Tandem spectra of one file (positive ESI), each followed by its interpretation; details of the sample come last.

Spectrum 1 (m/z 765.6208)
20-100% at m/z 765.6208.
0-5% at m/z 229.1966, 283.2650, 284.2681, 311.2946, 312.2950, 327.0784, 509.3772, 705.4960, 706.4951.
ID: Ion formula probably C44H86NaO8+. This ion alone may not settle the call. tR 540 s.

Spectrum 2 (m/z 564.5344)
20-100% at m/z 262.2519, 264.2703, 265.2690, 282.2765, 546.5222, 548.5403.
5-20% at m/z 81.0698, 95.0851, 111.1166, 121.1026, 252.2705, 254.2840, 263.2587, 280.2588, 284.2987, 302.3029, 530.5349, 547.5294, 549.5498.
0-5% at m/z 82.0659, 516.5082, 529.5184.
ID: Tentatively the lipid Cer 36:2;O2 (C36H69NO3, [M+H]+). tR 545 s.

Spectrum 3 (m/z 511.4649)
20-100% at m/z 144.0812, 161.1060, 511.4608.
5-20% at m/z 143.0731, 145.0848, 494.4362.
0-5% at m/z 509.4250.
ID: Tentatively tryptamine-C24:0, CCCCCCCCCCCCCCCCCCCCCCCC(=O)NCCc1c[nH]c2ccccc12 or a related isomer (C34H58N2O, [M+H]+). tR 546 s.
Candidates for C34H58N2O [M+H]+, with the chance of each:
  0.70 tryptamine-C24:0, CCCCCCCCCCCCCCCCCCCCCCCC(=O)NCCc1c[nH]c2ccccc12
  0.30 something else
Assigned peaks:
  144.0812 = C10H10N+
  494.4362 = C34H56NO+ (NH3 lost)
  511.4608 = C34H59N2O+ (precursor)

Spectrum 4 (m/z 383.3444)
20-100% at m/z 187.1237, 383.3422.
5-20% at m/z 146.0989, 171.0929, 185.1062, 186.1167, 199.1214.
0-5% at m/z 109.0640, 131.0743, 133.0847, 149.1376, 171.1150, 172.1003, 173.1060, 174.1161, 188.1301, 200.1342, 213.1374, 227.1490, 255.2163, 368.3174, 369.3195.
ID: Ion formula probably C26H43N2+. This scan alone may not settle the call. tR 555 s.
Assigned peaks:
  171.0929 = C11H11N2+
  186.1167 = C12H14N2+•
  187.1237 = C12H15N2+
  383.3422 = C26H43N2+ (precursor)

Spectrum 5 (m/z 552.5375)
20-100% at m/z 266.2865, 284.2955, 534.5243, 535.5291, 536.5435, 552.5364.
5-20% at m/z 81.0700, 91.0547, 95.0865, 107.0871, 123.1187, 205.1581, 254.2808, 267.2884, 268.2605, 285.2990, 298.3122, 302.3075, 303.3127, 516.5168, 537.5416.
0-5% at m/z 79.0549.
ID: Tentatively the lipid Cer 35:1;O2 (C35H69NO3, [M+H]+). tR 558 s.
Assigned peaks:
  79.0549 = C6H7+
  81.0700 = C6H9+
  91.0547 = C7H7+
  95.0865 = C7H11+
  205.1581 = C14H21O+
  266.2865 = C18H36N+
  284.2955 = C18H38NO+
  298.3122 = C19H40NO+
  302.3075 = C18H40NO2+
  516.5168 = C35H66NO+ (2 H2O lost)
  534.5243 = C35H68NO2+ (H2O lost)
  552.5364 = C35H70NO3+ (precursor)

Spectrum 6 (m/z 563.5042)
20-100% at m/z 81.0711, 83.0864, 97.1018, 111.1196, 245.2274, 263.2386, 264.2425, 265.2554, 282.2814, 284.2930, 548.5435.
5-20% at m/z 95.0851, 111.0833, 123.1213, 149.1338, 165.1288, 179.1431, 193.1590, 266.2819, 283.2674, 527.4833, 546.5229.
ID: Ion formula probably C36H67O4+. This scan alone may not settle the call. tR 560 s.

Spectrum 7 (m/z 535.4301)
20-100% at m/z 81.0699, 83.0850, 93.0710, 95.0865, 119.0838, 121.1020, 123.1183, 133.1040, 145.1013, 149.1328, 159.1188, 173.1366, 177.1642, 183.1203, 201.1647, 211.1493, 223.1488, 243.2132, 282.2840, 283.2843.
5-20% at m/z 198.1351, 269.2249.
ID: Ion formula probably C40H55+. This scan alone may not settle the call. tR 560 s.

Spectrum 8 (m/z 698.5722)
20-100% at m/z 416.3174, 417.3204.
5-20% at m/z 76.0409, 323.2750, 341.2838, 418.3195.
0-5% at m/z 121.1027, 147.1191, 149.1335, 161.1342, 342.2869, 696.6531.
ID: Likely formula C44H75NO5 ([M+H]+, ion C44H76NO5+). This scan alone may not settle the call. tR 561 s.
Candidates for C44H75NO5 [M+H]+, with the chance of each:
  0.40 CCCCCCCCC=CCCCCCCCC(=O)OC1CCC2(C)C(CCC3C2CCC2(C)C(C(C)CCC(=O)NCC(=O)O)CCC32)C1
  0.60 something else
Assigned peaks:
  323.2750 = C24H35+
  341.2838 = C24H37O+
  416.3174 = C26H42NO3+

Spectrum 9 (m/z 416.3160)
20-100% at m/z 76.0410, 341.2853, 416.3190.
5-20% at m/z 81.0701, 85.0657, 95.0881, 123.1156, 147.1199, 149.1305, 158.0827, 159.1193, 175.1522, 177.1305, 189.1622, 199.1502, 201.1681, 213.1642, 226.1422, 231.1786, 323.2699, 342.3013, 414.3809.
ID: Ion formula C26H42NO3+; adduct and structure open. tR 561 s.

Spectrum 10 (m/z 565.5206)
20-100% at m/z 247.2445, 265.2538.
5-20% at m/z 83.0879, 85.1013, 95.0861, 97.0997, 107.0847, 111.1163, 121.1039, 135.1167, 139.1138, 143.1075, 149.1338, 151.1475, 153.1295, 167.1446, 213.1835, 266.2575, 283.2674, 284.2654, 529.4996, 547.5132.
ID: Ion formula C36H69O4+; adduct and structure open. Likely class: Fatty Acyls. This scan alone may not settle the call. tR 590 s.
Assigned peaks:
  85.1013 = C6H13+
  95.0861 = C7H11+
  111.1163 = C8H15+
  135.1167 = C10H15+
  143.1075 = C8H15O2+
  149.1338 = C11H17+
  167.1446 = C11H19O+
  265.2538 = C18H33O+
  529.4996 = C36H65O2+ (2 H2O lost)
  547.5132 = C36H67O3+ (H2O lost)

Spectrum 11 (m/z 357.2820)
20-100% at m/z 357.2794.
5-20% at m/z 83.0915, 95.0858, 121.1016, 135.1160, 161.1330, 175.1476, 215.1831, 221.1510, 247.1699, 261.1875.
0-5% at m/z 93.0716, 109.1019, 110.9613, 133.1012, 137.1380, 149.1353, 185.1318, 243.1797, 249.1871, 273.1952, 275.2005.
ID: By mass alone: 133.1012 C10H13+, 121.1016 C9H13+, 109.1019 C8H13+, 95.0858 C7H11+. tR 596 s.

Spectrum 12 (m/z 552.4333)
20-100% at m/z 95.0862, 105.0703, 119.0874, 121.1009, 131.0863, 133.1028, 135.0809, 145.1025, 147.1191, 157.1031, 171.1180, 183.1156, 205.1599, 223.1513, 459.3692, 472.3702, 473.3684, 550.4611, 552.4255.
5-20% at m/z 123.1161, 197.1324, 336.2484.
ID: By mass alone: 171.1180 C13H15+, 145.1025 C11H13+, 131.0863 C10H11+, 121.1009 C9H13+, 105.0703 C8H9+, 95.0862 C7H11+. tR 602 s.

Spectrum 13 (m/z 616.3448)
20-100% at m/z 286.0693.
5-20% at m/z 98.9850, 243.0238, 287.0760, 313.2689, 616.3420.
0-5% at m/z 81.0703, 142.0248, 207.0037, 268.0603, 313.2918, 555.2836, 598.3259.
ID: Likely formula C27H54NO12P ([M+H]+, ion C27H55NO12P+). tR 602 s.
Assigned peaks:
  98.9850 = H4O4P+
  286.0693 = C8H17NO8P+
  287.0760 = C12H15O8+
  313.2918 = C23H37+
  616.3420 = C27H55NO12P+ (precursor)

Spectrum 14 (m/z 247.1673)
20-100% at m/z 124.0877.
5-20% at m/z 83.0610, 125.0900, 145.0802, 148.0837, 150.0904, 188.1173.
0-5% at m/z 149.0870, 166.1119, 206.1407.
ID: Ion formula probably C12H19N6+. tR 606 s.
Assigned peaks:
  83.0610 = C4H7N2+
  124.0877 = C6H10N3+
  206.1407 = C10H16N5+ (C2H3N lost)

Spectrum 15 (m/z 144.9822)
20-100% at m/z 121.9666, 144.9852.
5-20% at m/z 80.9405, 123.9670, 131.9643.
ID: Likely inorganic or metal-containing ion. tR 607 s.

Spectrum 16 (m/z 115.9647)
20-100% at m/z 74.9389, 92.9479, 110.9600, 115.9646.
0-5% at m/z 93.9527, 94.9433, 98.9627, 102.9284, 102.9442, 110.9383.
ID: Likely inorganic or metal-containing ion. tR 613 s.

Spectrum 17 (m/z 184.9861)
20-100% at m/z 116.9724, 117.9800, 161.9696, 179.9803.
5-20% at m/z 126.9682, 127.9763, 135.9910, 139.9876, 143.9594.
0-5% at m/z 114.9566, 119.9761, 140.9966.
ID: Likely inorganic or metal-containing ion. tR 613 s.

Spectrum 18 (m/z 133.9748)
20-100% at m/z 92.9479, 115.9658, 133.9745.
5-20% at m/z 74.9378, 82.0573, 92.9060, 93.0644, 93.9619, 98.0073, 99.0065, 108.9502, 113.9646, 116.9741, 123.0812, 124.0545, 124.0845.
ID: Likely inorganic or metal-containing ion. This scan alone may not settle the call. tR 613 s.

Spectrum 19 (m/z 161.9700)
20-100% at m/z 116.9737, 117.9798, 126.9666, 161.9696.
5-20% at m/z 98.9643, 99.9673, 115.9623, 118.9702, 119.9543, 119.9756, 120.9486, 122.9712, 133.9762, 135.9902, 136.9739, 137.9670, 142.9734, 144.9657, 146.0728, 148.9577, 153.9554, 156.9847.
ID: Likely inorganic or metal-containing ion. tR 614 s.

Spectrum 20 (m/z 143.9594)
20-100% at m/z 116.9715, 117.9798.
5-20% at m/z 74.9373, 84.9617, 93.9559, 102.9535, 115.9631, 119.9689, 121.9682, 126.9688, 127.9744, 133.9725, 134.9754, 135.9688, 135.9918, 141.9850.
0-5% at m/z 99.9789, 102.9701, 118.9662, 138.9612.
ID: Likely inorganic or metal-containing ion. tR 614 s.

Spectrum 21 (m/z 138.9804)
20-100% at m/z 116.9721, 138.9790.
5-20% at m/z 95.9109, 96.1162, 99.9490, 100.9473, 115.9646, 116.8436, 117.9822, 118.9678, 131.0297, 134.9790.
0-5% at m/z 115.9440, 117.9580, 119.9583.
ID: Likely inorganic or metal-containing ion. tR 615 s.

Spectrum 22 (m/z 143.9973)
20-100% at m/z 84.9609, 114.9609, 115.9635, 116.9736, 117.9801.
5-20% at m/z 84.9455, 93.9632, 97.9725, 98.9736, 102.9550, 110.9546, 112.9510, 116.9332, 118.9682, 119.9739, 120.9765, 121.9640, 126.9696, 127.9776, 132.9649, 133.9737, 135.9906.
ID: Likely inorganic or metal-containing ion. tR 615 s.

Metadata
Species: Homo sapiens
Acquired on: maXis
Preparation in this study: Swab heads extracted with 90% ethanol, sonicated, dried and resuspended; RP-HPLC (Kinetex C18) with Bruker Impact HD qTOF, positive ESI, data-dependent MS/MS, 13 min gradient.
Method: RP C18 LC-MS/MS positive, maXis qTOF
Material: feces (swab extract)
Extract: 90% ethanol
Study: AMG 500 antibiotics 09222016
Repository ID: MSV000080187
